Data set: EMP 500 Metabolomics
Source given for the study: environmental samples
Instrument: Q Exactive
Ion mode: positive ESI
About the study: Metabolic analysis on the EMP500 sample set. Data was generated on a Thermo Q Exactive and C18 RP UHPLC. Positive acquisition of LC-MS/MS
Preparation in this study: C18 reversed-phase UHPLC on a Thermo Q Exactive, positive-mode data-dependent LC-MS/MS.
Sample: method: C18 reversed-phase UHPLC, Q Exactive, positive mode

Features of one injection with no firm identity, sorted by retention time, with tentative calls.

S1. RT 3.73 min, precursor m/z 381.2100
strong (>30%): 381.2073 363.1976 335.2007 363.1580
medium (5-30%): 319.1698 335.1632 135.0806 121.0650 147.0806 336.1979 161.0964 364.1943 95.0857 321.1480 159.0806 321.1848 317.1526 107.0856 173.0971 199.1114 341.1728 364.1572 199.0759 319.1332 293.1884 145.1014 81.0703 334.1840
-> Fragments with one fitting formula: 145.1014 C11H13+, 107.0856 C8H11+, 95.0857 C7H11+, 81.0703 C6H9+. No formula scored well. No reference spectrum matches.

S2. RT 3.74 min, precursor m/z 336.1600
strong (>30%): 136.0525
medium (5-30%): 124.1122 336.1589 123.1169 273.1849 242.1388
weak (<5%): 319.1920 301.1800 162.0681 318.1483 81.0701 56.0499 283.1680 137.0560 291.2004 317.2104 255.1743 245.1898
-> Formula candidates: C21H22NO3+, score 0.91. The first would be C21H21NO3 as [M+H]+. If C21H22NO3+: main product ions: 124.1122 C8H14N+, 123.1169 C9H15+. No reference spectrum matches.

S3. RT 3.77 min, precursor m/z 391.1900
strong (>30%): 149.0235 [C8H5O3+] 391.1913 [precursor]
medium (5-30%): 373.1873 373.2359 345.1859 [C24H25O2+ (loss of CH2O2)] 71.0859 [C5H11+] 167.0338 [C8H7O4+] 327.2292 345.2440 57.0704 [C4H9+] 355.2285 331.1694 [C23H23O2+ (loss of C2H4O2)] 345.1487 [C23H21O3+ (loss of C2H6O)] 159.0805 [C11H11O+] 372.1590 374.1768 357.2076
weak (<5%): 121.0648 [C8H9O+] 133.1012 [C10H13+] 135.0802 [C9H11O+] 317.1530 [C22H21O2+ (loss of C3H6O2)] 329.1505 373.1516 373.1387 299.2361 355.1922 109.1013 331.1339
-> Ion C25H27O4+, likely [M+H]+ of C25H26O4; structure open. Confidence 0.81.

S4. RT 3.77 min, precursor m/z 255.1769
strong (>30%): 255.1779 [precursor]
medium (5-30%): 109.1013 [C8H13+] 95.0856 [C7H11+] 195.1381 123.1170 [C9H15+] 205.1961 [C15H25+ (loss of H2OS)] 133.0648 149.1329 [C11H17+]
weak (<5%): 121.1013 [C9H13+] 81.0699 [C6H9+] 135.1171 [C10H15+] 199.0964 69.0702 [C5H9+] 57.0704 [C4H9+] 209.1325 214.2538 107.0856 [C8H11+] 83.0856 [C6H11+] 237.1855 238.0821 105.0701 [C8H9+] 119.0854 [C9H11+] 199.1127 77.0058 [C2H5OS+] 67.0546 [C5H7+] 133.1020 [C10H13+] 213.1286 123.0805 [C8H11O+]
-> Tentative composition C15H27OS+. Confidence 0.76.

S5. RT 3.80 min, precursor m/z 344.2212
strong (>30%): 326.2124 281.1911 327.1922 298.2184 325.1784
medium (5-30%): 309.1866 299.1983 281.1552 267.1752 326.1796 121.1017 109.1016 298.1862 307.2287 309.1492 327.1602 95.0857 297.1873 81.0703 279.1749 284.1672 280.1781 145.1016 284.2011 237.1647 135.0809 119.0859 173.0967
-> Losses from the precursor: H2O to 326.2124. Fragments with one fitting formula: 145.1016 C11H13+, 135.0809 C9H11O+, 121.1017 C9H13+, 119.0859 C9H11+, 109.1016 C8H13+, 95.0857 C7H11+, 81.0703 C6H9+. No formula scored well. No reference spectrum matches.

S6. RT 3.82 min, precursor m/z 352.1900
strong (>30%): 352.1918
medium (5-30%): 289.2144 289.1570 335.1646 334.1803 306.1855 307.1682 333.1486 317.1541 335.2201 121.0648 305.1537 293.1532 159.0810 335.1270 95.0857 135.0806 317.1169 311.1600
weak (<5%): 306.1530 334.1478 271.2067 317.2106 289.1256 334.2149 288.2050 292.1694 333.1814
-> Tentative composition C22H26NO3+.

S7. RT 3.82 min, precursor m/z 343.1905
strong (>30%): 343.1891 [precursor] 325.1783 [C21H25O3+ (loss of H2O)]
medium (5-30%): 297.1805 279.1736 [C20H23O+ (loss of CH2O2 + H2O)] 326.2123 324.1965 296.2013 281.1902 [C20H25O+ (loss of CH2O3)] 283.1694 [C19H23O2+ (loss of C2H4O2)] 298.2171 307.1650 301.1764 324.1608 281.1537 [C19H21O2+ (loss of C2H6O2)] 326.1796 81.0702 [C6H9+] 95.0856 [C7H11+] 109.1012 [C8H13+] 298.1833 280.1757 237.1277 [C17H17O+] 307.2266 251.1791 [C19H23+ (loss of C2H4O4)] 123.1170 [C9H15+] 209.1330 [C16H17+] 265.1581 [C19H21O+ (loss of C2H6O3)] 121.1014 [C9H13+] 107.0855 [C8H11+]
-> Tentative composition C21H27O4+. Confidence 0.51.

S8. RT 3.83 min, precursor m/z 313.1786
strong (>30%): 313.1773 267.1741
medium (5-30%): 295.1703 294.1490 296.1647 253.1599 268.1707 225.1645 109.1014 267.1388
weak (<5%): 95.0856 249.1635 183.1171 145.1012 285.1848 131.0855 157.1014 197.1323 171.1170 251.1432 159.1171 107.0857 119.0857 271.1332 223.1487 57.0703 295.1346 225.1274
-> Ion formula C18H26NaO3+; adduct and structure open. This ion alone may not settle the call.
